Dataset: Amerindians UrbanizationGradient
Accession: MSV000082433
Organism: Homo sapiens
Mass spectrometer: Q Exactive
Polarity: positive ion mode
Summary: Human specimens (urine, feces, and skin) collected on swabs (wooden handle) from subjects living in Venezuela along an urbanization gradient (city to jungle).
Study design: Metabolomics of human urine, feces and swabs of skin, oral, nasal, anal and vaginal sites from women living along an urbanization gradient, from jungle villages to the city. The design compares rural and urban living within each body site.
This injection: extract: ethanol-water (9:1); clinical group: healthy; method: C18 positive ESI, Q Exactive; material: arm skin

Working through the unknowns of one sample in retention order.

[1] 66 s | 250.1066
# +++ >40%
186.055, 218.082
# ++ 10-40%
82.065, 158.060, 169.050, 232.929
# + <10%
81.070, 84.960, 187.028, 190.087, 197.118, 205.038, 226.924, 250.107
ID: Ion C13H16NO4+, likely [M+H]+ of C13H15NO4; structure open. (p = 0.84).
Peak formulas, by exact mass: 81.070 C6H9+ | 82.065 C5H8N+ | 158.060 C10H8NO+ loss of C3H8O3 | 169.050 C8H9O4+ loss of C5H7N | 186.055 C11H8NO2+ loss of C2H8O2 | 190.087 C11H12NO2+ loss of C2H4O2 | 218.082 C12H12NO3+ loss of CH4O | 250.107 C13H16NO4+ (precursor)

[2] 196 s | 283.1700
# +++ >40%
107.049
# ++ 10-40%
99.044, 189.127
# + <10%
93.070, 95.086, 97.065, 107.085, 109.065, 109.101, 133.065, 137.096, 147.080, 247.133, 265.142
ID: Ion C19H23O2+, likely [M+H]+ of C19H22O2; structure open. (p = 0.75).
Peak formulas, by exact mass: 93.070 C7H9+ | 95.086 C7H11+ | 97.065 C6H9O+ | 99.044 C5H7O2+ | 107.049 C7H7O+ | 107.085 C8H11+ | 109.065 C7H9O+ | 109.101 C8H13+ | 133.065 C9H9O+ | 137.096 C9H13O+ | 147.080 C10H11O+ | 189.127 C13H17O+ loss of C6H6O

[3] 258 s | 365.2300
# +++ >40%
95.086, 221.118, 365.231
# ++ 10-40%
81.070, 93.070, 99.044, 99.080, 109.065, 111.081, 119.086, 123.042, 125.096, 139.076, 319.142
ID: Ion C21H33O5+, likely [M+H]+ of C21H32O5; structure open. A better scan would help confirm this. (p = 0.83).
Peak formulas, by exact mass: 81.070 C6H9+ | 93.070 C7H9+ | 95.086 C7H11+ | 99.044 C5H7O2+ | 99.080 C6H11O+ | 109.065 C7H9O+ | 111.081 C7H11O+ | 119.086 C9H11+ | 139.076 C8H11O2+ | 221.118 C13H17O3+ | 365.231 C21H33O5+ (precursor)
Structure candidates for C21H32O5 [M+H]+, most likely first: 20% CC(C)=CCC(O)C1(O)C(O)=C(C(=O)CC(C)C)C(=O)C1CC=C(C)C | 10% CCC(C)C(=O)C1=C(O)C(O)(C(O)CC=C(C)C)C(CC=C(C)C)C1=O | 3% CC(C)=CCC1=C(O)C(O)(CCC(C)C)C(=O)C(C(=O)CC(C)C)=C1O | 67% something else

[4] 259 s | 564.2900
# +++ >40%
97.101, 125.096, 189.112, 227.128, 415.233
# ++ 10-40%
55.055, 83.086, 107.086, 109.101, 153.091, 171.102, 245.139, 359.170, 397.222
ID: Low-mass fragments fit 171.102 C9H15O3+, 109.101 C8H13+, 107.086 C8H11+, 97.101 C7H13+, 83.086 C6H11+, 55.055 C4H7+.

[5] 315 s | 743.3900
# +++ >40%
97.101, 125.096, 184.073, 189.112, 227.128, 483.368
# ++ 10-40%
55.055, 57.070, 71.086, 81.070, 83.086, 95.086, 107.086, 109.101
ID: Low-mass fragments fit 109.101 C8H13+, 107.086 C8H11+, 97.101 C7H13+, 95.086 C7H11+, 83.086 C6H11+, 81.070 C6H9+, 71.086 C5H11+, 57.070 C4H9+, 55.055 C4H7+.

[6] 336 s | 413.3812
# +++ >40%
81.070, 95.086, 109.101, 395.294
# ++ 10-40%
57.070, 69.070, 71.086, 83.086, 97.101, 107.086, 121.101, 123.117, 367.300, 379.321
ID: Low-mass fragments fit 123.117 C9H15+, 109.101 C8H13+, 107.086 C8H11+, 97.101 C7H13+, 95.086 C7H11+, 83.086 C6H11+, 81.070 C6H9+, 71.086 C5H11+, 69.070 C5H9+, 57.070 C4H9+.

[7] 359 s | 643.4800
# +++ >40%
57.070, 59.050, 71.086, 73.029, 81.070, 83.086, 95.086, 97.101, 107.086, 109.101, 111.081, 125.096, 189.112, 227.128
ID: Ion C34H68NaO9+, likely [M+Na]+ of C34H68O9; structure open. This ion alone may not settle the call. (p = 0.73).
Peak formulas, by exact mass: 57.070 C4H9+ | 59.050 C3H7O+ | 71.086 C5H11+ | 73.029 C3H5O2+ | 81.070 C6H9+ | 83.086 C6H11+ | 95.086 C7H11+ | 97.101 C7H13+ | 107.086 C8H11+ | 109.101 C8H13+ | 111.081 C7H11O+ | 189.112 C9H17O4+ | 227.128 C12H19O4+

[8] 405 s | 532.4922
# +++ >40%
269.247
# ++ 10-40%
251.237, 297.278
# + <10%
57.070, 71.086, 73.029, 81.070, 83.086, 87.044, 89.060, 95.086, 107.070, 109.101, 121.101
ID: Ion formula probably C31H66NO5+. This ion alone may not settle the call. (p = 0.67).
Peak formulas, by exact mass: 57.070 C4H9+ | 71.086 C5H11+ | 73.029 C3H5O2+ | 81.070 C6H9+ | 83.086 C6H11+ | 87.044 C4H7O2+ | 95.086 C7H11+ | 107.070 C4H11O3+ | 109.101 C8H13+ | 251.237 C17H31O+ | 269.247 C17H33O2+

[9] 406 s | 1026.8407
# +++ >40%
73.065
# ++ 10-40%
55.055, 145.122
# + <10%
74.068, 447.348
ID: Low-mass fragments fit 73.065 C4H9O+, 55.055 C4H7+.

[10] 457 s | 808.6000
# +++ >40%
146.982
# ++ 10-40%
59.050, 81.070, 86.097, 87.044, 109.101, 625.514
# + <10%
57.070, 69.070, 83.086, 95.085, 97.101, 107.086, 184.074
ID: Low-mass fragments fit 109.101 C8H13+, 95.085 C7H11+, 87.044 C4H7O2+, 86.097 C5H12N+, 81.070 C6H9+, 59.050 C3H7O+, 57.070 C4H9+.

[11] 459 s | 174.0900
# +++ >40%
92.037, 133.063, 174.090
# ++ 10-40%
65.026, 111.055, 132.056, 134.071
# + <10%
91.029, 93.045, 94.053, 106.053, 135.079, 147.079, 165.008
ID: Mass differences fit HCN to 147.079.

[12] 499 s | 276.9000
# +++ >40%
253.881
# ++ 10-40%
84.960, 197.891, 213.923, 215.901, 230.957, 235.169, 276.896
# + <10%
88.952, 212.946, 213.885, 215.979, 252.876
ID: Likely inorganic or metal-containing ion. (p = 0.80)

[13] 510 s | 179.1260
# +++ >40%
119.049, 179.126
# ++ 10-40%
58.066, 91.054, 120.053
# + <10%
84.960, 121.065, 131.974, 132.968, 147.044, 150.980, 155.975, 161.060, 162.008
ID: Ion formula C11H16NO+; adduct and structure open. What was isolated is the M+1 isotope of that ion. (p = 0.98)
